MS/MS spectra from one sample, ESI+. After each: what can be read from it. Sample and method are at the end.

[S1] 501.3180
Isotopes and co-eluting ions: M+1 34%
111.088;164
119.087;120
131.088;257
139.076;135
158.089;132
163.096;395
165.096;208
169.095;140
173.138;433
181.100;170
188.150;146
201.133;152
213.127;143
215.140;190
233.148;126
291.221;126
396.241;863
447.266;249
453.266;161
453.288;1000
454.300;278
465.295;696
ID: Ion formula probably C30H45O6+. A better scan would help confirm this. Some main peaks are unassigned, so the spectrum may be mixed. Observed at 26 s. Energy setting: 20.

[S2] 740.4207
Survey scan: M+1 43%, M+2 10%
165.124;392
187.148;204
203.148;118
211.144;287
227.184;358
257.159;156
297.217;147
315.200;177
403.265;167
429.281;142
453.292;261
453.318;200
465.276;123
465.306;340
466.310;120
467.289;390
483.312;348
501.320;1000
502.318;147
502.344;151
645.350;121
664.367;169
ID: Ion formula probably C38H62NO13+. Observed at 24 s. Energy setting: 20.
Peak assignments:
  187.148: C14H19+
  429.281: C23H41O7+
  453.318: C26H45O6+
  465.306: C23H45O9+
  501.320: C30H45O6+
  645.350: C32H53O13+ (loss of C6H9N)
  664.367: C35H54NO11+ (loss of C3H8O2)

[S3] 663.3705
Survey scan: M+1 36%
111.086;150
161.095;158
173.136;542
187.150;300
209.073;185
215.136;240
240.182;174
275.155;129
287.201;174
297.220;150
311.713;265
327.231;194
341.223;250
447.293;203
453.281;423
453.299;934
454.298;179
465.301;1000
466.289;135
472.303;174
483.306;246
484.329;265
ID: Ion formula probably C36H55O11+. Observed at 21 s. Energy setting: 20.
Peak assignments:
  161.095: C11H13O+
  187.150: C14H19+
  287.201: C19H27O2+
  297.220: C21H29O+
  327.231: C22H31O2+
  341.223: C26H29+
  447.293: C23H43O8+
  453.281: C25H41O7+
  453.299: C29H41O4+
  483.306: C30H43O5+

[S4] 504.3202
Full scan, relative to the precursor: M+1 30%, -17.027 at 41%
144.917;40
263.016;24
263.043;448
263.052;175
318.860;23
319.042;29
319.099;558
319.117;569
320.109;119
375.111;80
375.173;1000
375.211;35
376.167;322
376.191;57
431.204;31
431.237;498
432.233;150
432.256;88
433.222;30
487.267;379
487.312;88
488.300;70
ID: Ion formula probably C29H47NO4P+. Observed at 110 s. Energy setting: 20.

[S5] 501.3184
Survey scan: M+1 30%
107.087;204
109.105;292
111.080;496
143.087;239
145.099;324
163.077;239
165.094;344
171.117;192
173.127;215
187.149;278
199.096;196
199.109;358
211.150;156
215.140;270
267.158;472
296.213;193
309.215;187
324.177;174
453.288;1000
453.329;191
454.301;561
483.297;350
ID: Ion formula probably C30H45O6+. A better scan would help confirm this. Some main peaks are unassigned, so the spectrum may be mixed. Observed at 25 s. Energy setting: 20.

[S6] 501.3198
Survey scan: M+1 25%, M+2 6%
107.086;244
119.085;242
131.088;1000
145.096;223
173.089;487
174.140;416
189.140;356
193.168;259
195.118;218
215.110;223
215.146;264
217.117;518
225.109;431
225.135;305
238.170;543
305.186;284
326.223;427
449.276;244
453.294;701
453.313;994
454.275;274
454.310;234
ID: Ion formula probably C30H45O6+. A better scan would help confirm this. Some main peaks are unassigned, so the spectrum may be mixed. Observed at 26 s. Energy setting: 20.

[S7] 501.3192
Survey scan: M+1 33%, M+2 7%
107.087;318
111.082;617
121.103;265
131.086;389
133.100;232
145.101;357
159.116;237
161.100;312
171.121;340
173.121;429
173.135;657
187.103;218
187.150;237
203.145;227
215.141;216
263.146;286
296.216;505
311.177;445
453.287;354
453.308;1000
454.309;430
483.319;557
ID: Ion formula probably C30H45O6+. Some main peaks are unassigned, so the spectrum may be mixed. Observed at 23 s. Energy setting: 20.

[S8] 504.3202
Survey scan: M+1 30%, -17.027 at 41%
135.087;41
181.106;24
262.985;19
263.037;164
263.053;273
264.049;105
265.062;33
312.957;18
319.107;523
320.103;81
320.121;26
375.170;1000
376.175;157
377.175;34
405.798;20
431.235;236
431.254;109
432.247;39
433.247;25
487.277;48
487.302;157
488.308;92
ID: Tentatively CC(C)(C)c1cc2c(c(C(C)(C)C)c1)OP(=O)(O)Oc1c(cc(C(C)(C)C)cc1C(C)(C)C)C2 (C29H43O4P, [M+NH4]+). Observed at 110 s. Energy setting: 20.
Peak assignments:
  319.107: C17H20O4P+
  320.103: C16H19NO4P+
  375.170: C21H28O4P+
  431.235: C25H36O4P+ (loss of C4H11N)
  487.302: C29H44O4P+ (loss of NH3)
Possible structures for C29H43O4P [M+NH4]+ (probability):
  CC(C)(C)c1cc2c(c(C(C)(C)C)c1)OP(=O)(O)Oc1c(cc(C(C)(C)C)cc1C(C)(C)C)C2 (59%)
  something else (41%)

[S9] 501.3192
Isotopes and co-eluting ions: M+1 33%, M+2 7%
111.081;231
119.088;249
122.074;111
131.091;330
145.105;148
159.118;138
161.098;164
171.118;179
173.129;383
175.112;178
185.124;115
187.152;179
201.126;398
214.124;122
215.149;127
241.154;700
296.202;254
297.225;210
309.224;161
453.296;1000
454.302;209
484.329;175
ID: Ion formula probably C30H45O6+. A better scan would help confirm this. Observed at 22 s. Energy setting: 20.

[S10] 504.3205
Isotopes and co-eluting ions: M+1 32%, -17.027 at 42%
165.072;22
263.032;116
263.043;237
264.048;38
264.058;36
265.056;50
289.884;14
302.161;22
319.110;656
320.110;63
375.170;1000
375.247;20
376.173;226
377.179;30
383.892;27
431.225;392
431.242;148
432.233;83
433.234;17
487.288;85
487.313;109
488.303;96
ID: Ion formula probably C29H47NO4P+. Observed at 109 s. Energy setting: 20.
Peak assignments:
  319.110: C17H20O4P+
  375.170: C21H28O4P+
  432.233: C24H35NO4P+ (loss of C5H12)
Possible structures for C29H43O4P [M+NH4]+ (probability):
  CC(C)(C)c1cc2c(c(C(C)(C)C)c1)OP(=O)(O)Oc1c(cc(C(C)(C)C)cc1C(C)(C)C)C2 (49%)
  something else (51%)

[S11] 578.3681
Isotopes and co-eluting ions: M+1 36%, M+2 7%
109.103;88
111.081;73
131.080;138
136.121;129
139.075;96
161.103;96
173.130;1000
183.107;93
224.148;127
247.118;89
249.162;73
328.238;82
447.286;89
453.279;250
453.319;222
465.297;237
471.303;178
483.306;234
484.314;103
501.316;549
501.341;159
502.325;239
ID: Ion formula probably C32H52NO8+. Observed at 25 s. Energy setting: 20.
Peak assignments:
  109.103: C8H13+
  111.081: C7H11O+
  139.075: C8H11O2+
  224.148: C9H22NO5+
  247.118: C11H19O6+
  249.162: C19H21+
  447.286: C30H39O3+
  453.319: C26H45O6+
  465.297: C30H41O4+
  483.306: C30H43O5+ (loss of C2H9NO3)
  501.316: C30H45O6+ (loss of C2H7NO2)
  501.341: C27H49O8+ (loss of C5H3N)
Possible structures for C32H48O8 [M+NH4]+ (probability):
  Cucurbitacin c, CC(=O)OC(C)(C)C=CC(=O)C(C)(O)C1C(O)CC2(C)C3CC=C4C(CCC(O)C4(C)C)C3(CO)C(=O)CC12C (21%)
  23,24-dihydroisocucurbitacin B, CC(=O)OC(C)(C)CCC(=O)C(C)(O)C1C(O)CC2(C)C3CC=C4C(CC(=O)C(O)C4(C)C)C3(C)C(=O)CC12C (7%)
  Dihydrocucurbitacin b, CC(=O)OC(C)(C)CCC(=O)C(C)(O)C1C(O)CC2(C)C3CC=C4C(CC(O)C(=O)C4(C)C)C3(C)C(=O)CC12C (4%)
  CC(=O)OC1CC2(C)C3CC=C4C(CC(O)C(O)C4(C)C)C3(C)C(=O)CC2(C)C1C(C)(O)C(=O)C=CC(C)(C)O (3%)
  Cucurbitacin q1, CC(=O)OC(C)(C)C=CC(=O)C(C)(O)C1C(O)CC2(C)C3CC=C4C(CC(O)C(O)C4(C)C)C3(C)C(=O)CC12C (3%)
  something else (62%)

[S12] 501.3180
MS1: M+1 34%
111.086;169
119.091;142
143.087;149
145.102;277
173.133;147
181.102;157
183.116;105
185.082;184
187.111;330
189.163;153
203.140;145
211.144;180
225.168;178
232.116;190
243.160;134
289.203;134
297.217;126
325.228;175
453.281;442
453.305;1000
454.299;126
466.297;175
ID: Ion formula probably C30H45O6+. A better scan would help confirm this. Observed at 26 s. Energy setting: 20.
Peak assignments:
  143.087: C11H11+
  145.102: C11H13+
  173.133: C13H17+
  181.102: C14H13+
  183.116: C14H15+
  185.082: C9H13O4+
  187.111: C13H15O+
  189.163: C14H21+
  243.160: C13H23O4+
  289.203: C15H29O5+
  453.305: C29H41O4+ (loss of CH4O2)

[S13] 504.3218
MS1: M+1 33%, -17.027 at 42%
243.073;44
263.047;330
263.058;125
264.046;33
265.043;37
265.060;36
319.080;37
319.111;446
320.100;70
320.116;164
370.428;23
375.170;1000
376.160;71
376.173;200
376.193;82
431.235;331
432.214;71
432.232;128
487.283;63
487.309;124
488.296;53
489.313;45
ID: Tentatively CC(C)(C)c1cc2c(c(C(C)(C)C)c1)OP(=O)(O)Oc1c(cc(C(C)(C)C)cc1C(C)(C)C)C2 (C29H43O4P, [M+NH4]+). Observed at 111 s. Energy setting: 20.
Peak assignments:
  319.111: C17H20O4P+
  375.170: C21H28O4P+
  431.235: C25H36O4P+ (loss of C4H11N)
  432.232: C24H35NO4P+ (loss of C5H12)
  488.296: C28H43NO4P+ (loss of CH4)
Possible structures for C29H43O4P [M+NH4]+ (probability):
  CC(C)(C)c1cc2c(c(C(C)(C)C)c1)OP(=O)(O)Oc1c(cc(C(C)(C)C)cc1C(C)(C)C)C2 (56%)
  something else (44%)

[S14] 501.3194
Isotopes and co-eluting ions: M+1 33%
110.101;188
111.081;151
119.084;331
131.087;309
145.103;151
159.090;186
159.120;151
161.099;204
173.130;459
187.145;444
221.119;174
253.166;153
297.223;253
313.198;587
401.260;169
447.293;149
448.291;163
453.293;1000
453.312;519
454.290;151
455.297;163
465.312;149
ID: Ion formula probably C30H45O6+. A better scan would help confirm this. Some main peaks are unassigned, so the spectrum may be mixed. Observed at 24 s. Energy setting: 20.

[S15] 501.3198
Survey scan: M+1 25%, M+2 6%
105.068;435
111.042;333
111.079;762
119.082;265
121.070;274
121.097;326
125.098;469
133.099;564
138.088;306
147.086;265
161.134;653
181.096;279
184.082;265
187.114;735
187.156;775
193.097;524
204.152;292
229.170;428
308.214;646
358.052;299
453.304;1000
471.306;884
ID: Ion formula probably C30H45O6+. A better scan would help confirm this. Observed at 26 s. Energy setting: 20.

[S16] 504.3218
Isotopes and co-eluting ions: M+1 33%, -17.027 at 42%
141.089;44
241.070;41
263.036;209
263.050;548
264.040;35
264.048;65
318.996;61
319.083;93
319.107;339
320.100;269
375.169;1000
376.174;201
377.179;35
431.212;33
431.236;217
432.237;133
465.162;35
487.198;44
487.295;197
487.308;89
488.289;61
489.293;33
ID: Tentatively CC(C)(C)c1cc2c(c(C(C)(C)C)c1)OP(=O)(O)Oc1c(cc(C(C)(C)C)cc1C(C)(C)C)C2 (C29H43O4P, [M+NH4]+). Observed at 111 s. Energy setting: 20.
Peak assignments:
  319.107: C17H20O4P+
  375.169: C21H28O4P+
  431.236: C25H36O4P+ (loss of C4H11N)
  487.295: C29H44O4P+ (loss of NH3)
  488.289: C28H43NO4P+ (loss of CH4)
Possible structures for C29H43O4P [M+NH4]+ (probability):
  CC(C)(C)c1cc2c(c(C(C)(C)C)c1)OP(=O)(O)Oc1c(cc(C(C)(C)C)cc1C(C)(C)C)C2 (57%)
  something else (43%)

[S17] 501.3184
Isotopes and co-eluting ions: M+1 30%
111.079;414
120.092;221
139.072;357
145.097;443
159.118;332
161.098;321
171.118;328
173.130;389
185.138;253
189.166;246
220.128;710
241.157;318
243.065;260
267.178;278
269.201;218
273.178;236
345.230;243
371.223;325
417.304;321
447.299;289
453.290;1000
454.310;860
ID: Ion formula probably C30H45O6+. A better scan would help confirm this. Some main peaks are unassigned, so the spectrum may be mixed. Observed at 25 s. Energy setting: 20.

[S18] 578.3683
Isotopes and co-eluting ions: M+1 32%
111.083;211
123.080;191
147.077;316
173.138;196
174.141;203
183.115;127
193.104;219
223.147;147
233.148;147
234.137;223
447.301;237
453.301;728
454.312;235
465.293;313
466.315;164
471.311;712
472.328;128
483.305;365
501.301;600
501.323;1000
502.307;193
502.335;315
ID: Ion formula probably C32H52NO8+. Observed at 23 s. Energy setting: 20.
Peak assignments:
  123.080: C8H11O+
  183.115: C14H15+
  223.147: C17H19+
  453.301: C29H41O4+
  454.312: C25H44NO6+
  466.315: C26H44NO6+
  471.311: C29H43O5+
  472.328: C25H46NO7+
  483.305: C30H43O5+ (loss of C2H9NO3)
  501.323: C30H45O6+ (loss of C2H7NO2)
  502.335: C26H48NO8+ (loss of C6H4)

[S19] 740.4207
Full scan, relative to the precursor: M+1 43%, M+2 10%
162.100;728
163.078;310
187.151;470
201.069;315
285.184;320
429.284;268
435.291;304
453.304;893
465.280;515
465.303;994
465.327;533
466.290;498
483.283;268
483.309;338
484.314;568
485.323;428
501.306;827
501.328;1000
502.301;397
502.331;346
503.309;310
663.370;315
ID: Ion formula probably C38H62NO13+. Observed at 24 s. Energy setting: 20.
Peak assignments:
  201.069: C16H9+
  285.184: C19H25O2+
  429.284: C23H41O7+
  435.291: C22H43O8+
  465.280: C26H41O7+
  465.303: C23H45O9+
  483.283: C22H43O11+
  483.309: C30H43O5+
  484.314: C22H46NO10+
  485.323: C30H45O5+
  501.306: C26H45O9+
  501.328: C23H49O11+
  502.301: C25H44NO9+
  503.309: C22H47O12+
  663.370: C36H55O11+ (loss of C2H7NO2)

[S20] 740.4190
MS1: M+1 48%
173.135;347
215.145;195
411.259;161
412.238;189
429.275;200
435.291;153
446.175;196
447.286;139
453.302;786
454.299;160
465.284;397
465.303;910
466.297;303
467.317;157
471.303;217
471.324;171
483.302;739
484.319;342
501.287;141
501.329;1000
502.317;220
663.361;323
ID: Ion formula probably C38H62NO13+. Observed at 23 s. Energy setting: 20.
Peak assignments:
  215.145: C15H19O+
  411.259: C19H39O9+
  435.291: C22H43O8+
  465.284: C26H41O7+
  465.303: C23H45O9+
  466.297: C22H44NO9+
  501.329: C23H49O11+

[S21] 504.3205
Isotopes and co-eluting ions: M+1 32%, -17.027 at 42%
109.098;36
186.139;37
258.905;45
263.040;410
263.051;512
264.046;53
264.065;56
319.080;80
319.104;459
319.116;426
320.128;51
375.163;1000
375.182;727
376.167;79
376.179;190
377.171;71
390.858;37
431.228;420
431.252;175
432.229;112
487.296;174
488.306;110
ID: Ion formula probably C29H47NO4P+. A better scan would help confirm this. Some main peaks are unassigned, so the spectrum may be mixed. Observed at 109 s. Energy setting: 20.

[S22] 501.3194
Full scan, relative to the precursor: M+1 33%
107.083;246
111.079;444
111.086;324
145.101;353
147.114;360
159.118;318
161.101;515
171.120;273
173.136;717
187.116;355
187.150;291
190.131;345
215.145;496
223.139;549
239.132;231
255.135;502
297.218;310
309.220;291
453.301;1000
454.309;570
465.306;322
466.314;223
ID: Ion formula probably C30H45O6+. Some main peaks are unassigned, so the spectrum may be mixed. Observed at 24 s. Energy setting: 20.

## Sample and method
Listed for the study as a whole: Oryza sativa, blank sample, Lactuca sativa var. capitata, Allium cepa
Acquired on: Waters Xevo G2 Q-Tof
Run details: cultivar: Kyoshizuku; growth med: soil (promix and vermiculite); tissue: leaf, stem
Project: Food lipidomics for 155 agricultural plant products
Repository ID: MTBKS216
